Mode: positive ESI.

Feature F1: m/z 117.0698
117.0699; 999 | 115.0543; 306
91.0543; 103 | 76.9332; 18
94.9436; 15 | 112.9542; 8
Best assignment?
Ion formula C9H9+; adduct and structure open. Observed at 9.8 min.

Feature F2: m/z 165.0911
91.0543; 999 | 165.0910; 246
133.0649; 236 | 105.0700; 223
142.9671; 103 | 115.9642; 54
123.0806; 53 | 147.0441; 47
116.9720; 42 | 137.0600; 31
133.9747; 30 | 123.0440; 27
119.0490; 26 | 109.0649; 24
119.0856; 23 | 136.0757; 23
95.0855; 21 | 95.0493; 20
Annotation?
C10H13O2+; most likely C10H12O2 as [M+H]+. No structure assigned. Observed at 9.8 min.
Peak formulas, by exact mass: 165.0910 = C10H13O2+ precursor; 133.0649 = C9H9O+ (CH4O lost); 123.0806 = C8H11O+ (C2H2O lost); 105.0700 = C8H9+ (C2H4O2 lost); 91.0543 = C7H7+ (C3H6O2 lost)
Ranked candidates for C10H12O2 [M+H]+: Methyl 3-phenylpropionate, COC(=O)CCc1ccccc1 0.27; none of these 0.73

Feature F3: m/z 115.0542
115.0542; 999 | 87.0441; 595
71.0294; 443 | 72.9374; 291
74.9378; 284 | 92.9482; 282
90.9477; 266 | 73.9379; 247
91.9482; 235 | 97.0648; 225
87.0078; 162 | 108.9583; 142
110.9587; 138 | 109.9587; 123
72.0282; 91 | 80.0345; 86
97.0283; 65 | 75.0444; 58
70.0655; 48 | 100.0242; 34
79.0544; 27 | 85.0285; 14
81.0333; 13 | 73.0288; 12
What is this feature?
No confident match or formula. Observed at 9.9 min.

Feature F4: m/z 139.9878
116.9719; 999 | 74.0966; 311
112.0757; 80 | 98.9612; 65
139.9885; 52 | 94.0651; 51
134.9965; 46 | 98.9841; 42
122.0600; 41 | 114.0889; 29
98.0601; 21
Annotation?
Likely inorganic or metal-containing ion. Observed at 9.9 min.

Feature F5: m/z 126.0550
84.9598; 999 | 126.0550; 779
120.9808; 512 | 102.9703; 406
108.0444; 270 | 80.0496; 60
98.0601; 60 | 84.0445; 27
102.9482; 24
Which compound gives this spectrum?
C6H8NO2+; most likely C6H7NO2 as [M+H]+. No structure assigned. Some main peaks are unassigned, so the spectrum may be mixed. Observed at 9.9 min.

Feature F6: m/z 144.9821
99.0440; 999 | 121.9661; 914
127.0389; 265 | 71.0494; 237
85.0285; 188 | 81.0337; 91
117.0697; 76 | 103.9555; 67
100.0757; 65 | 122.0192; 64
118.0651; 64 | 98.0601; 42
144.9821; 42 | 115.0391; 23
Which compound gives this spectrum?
Likely inorganic or metal-containing ion. A better scan would help confirm this. Observed at 10.1 min.

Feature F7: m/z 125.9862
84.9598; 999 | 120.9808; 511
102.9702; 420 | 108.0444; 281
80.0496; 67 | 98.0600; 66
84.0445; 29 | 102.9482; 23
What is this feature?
Reads as calcium adduct ion (CaC3H4NO2+). Observed at 10.1 min.

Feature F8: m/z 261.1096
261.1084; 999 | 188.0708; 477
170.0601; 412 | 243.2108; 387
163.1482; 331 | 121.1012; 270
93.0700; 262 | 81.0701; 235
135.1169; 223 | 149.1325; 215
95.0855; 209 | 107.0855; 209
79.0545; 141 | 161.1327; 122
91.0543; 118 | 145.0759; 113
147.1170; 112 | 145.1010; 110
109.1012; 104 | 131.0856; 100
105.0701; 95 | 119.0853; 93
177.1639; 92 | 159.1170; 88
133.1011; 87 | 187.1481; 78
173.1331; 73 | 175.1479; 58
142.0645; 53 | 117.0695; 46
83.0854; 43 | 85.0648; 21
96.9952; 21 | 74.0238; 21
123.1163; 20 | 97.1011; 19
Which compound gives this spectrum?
Ion formula C13H18NaO4+; adduct and structure open. Another ion of the same compound would help confirm this. Observed at 10.1 min.
Peak formulas, by exact mass: 261.1084 = C13H18NaO4+ precursor; 159.1170 = C12H15+ (CH3NaO4 lost); 149.1325 = C11H17+ (C2HNaO4 lost); 147.1170 = C11H15+ (C2H3NaO4 lost); 145.1010 = C11H13+ (C2H5NaO4 lost); 135.1169 = C10H15+ (C3H3NaO4 lost); 133.1011 = C10H13+ (C3H5NaO4 lost); 131.0856 = C10H11+ (C3H7NaO4 lost); 123.1163 = C9H15+ (C4H3NaO4 lost); 121.1012 = C9H13+ (C4H5NaO4 lost); 119.0853 = C9H11+ (C4H7NaO4 lost); 117.0695 = C9H9+ (C4H9NaO4 lost); 109.1012 = C8H13+ (C5H5NaO4 lost); 107.0855 = C8H11+ (C5H7NaO4 lost); 105.0701 = C8H9+ (C5H9NaO4 lost); 95.0855 = C7H11+ (C6H7NaO4 lost); 93.0700 = C7H9+ (C6H9NaO4 lost); 91.0543 = C7H7+ (C6H11NaO4 lost); 85.0648 = C5H9O+ (C8H9NaO3 lost); 83.0854 = C6H11+ (C7H7NaO4 lost); 81.0701 = C6H9+ (C7H9NaO4 lost); 79.0545 = C6H7+ (C7H11NaO4 lost)

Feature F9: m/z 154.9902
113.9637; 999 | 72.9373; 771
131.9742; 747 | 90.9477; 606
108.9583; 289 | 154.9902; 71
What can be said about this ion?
Likely inorganic or metal-containing ion. Observed at 10.2 min.

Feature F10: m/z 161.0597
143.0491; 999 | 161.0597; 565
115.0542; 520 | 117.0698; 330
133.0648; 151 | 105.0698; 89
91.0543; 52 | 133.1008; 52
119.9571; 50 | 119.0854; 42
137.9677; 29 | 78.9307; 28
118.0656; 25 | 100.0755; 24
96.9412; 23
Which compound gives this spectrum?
C10H9O2+; most likely C10H8O2 as [M+H]+. No structure assigned. Observed at 10.2 min.
Peak formulas, by exact mass: 161.0597 = C10H9O2+ precursor; 143.0491 = C10H7O+ (H2O lost); 133.0648 = C9H9O+ (CO lost); 117.0698 = C9H9+ (CO2 lost); 115.0542 = C9H7+ (CH2O2 lost); 105.0698 = C8H9+ (C2O2 lost); 91.0543 = C7H7+ (C3H2O2 lost)

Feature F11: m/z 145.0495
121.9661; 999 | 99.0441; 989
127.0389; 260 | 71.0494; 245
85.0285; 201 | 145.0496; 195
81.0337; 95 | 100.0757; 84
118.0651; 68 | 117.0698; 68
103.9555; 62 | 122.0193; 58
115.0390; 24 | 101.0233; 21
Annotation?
Ion formula C6H9O4+; adduct and structure open. Observed at 10.2 min.
Peak formulas, by exact mass: 145.0496 = C6H9O4+ precursor; 127.0389 = C6H7O3+ (H2O lost); 99.0441 = C5H7O2+ (CH2O2 lost); 85.0285 = C4H5O2+ (C2H4O2 lost); 81.0337 = C5H5O+ (CH2O2 + H2O lost); 71.0494 = C4H7O+ (C2H2O3 lost)

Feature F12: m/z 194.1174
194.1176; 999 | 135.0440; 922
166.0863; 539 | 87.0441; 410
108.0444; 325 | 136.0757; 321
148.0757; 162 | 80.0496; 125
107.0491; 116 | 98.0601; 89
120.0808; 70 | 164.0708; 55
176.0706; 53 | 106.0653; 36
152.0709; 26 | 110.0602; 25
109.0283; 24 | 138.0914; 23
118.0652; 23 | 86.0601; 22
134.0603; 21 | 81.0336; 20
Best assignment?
C11H16NO2+; most likely C11H15NO2 as [M+H]+. No structure assigned. Observed at 10.2 min.
Peak formulas, by exact mass: 194.1176 = C11H16NO2+ precursor; 166.0863 = C9H12NO2+ (C2H4 lost); 164.0708 = C9H10NO2+ (C2H6 lost); 148.0757 = C9H10NO+ (C2H6O lost); 136.0757 = C8H10NO+ (C3H6O lost); 135.0440 = C8H7O2+ (C3H9N lost); 120.0808 = C8H10N+ (C3H6O2 lost); 108.0444 = C6H6NO+ (C5H10O lost); 107.0491 = C7H7O+ (C4H9NO lost); 98.0601 = C5H8NO+ (C6H8O lost); 87.0441 = C4H7O2+ (C7H9N lost); 80.0496 = C5H6N+ (C6H10O2 lost)
Ranked candidates: isoproterenol, CC(C)NCC(O)c1ccc(O)c(O)c1 as [M+H-H2O]+ 0.05; 2-phenyl-2-(propylamino)acetic acid, CCCNC(C(=O)O)c1ccccc1 as [M+H]+ 0.05; 2-phenyl-2-(propan-2-ylamino)acetic acid, CC(C)NC(C(=O)O)c1ccccc1 as [M+H]+ 0.03; none of these 0.87

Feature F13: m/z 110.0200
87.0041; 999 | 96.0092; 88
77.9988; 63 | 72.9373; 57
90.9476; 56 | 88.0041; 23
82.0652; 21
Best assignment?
Reads as magnesium adduct ion (MgC2H4N3O+). A better scan would help confirm this. Observed at 10.2 min.

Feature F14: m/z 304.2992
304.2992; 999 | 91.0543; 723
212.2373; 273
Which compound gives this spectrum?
[M]+ of C21H38N: Benzododecinium, CCCCCCCCCCCC[N+](C)(C)Cc1ccccc1, or an isomer much like it. Class: Benzene and substituted derivatives. Observed at 10.3 min.
Peak formulas, by exact mass: 304.2992 = C21H38N+ precursor; 212.2373 = C14H30N+ (C7H8 lost); 91.0543 = C7H7+
Ranked candidates for C21H38N [M]+: Benzododecinium, CCCCCCCCCCCC[N+](C)(C)Cc1ccccc1 0.97; none of these 0.03

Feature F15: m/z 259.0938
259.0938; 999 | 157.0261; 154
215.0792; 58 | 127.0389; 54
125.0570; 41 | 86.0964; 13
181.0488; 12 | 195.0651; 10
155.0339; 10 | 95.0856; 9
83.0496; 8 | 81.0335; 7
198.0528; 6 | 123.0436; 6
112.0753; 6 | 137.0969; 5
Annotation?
Ion formula probably C13H16NaO4+. A better scan would help confirm this. Observed at 10.3 min.
Peak formulas, by exact mass: 259.0938 = C13H16NaO4+ precursor; 195.0651 = C10H11O4+ (C3H5Na lost); 181.0488 = C9H9O4+ (C4H7Na lost); 157.0261 = C8H6NaO2+ (C5H10O2 lost); 155.0339 = C7H7O4+ (C6H9Na lost); 127.0389 = C6H7O3+ (C7H9NaO lost); 125.0570 = C5H10NaO2+ (C8H6O2 lost); 123.0436 = C7H7O2+ (C6H9NaO2 lost); 95.0856 = C7H11+ (C6H5NaO4 lost); 83.0496 = C5H7O+ (C8H9NaO3 lost); 81.0335 = C5H5O+ (C8H11NaO3 lost)

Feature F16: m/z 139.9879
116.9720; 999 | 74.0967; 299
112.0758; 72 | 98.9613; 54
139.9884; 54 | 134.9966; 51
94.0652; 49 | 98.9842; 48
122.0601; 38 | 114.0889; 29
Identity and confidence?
Likely inorganic or metal-containing ion. Observed at 10.4 min.

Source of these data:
Acquired on: Q Exactive
Study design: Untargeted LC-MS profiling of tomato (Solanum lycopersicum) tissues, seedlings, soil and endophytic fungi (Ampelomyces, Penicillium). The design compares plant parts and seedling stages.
Run type: blank
Method: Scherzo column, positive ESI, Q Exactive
Study: Tomato Endophyte Positive Mode
